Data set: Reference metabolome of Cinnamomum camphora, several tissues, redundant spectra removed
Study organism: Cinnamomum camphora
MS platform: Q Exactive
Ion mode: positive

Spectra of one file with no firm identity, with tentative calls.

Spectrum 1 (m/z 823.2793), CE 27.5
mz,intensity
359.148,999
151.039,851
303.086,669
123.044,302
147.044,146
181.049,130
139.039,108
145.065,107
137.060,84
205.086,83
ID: By mass alone: 139.039 C7H7O3+, 123.044 C7H7O2+.

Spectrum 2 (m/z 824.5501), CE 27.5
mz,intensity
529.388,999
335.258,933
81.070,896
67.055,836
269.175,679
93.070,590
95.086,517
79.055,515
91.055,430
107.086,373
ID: By mass alone: 107.086 C8H11+, 95.086 C7H11+, 93.070 C7H9+, 91.055 C7H7+, 81.070 C6H9+, 79.055 C6H7+. Commonly read as 91.055 (benzyl or tropylium), though other structures fit. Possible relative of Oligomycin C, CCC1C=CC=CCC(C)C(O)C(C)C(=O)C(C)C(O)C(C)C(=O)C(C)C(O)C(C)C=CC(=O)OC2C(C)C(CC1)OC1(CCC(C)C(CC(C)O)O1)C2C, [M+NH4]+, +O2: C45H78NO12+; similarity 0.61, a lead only.

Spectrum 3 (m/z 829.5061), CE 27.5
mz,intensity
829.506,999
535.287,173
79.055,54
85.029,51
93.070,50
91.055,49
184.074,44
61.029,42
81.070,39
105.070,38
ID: By mass alone: 105.070 C8H9+, 93.070 C7H9+, 91.055 C7H7+, 85.029 C4H5O2+, 81.070 C6H9+, 79.055 C6H7+. Commonly read as 91.055 (benzyl or tropylium), though other structures fit.
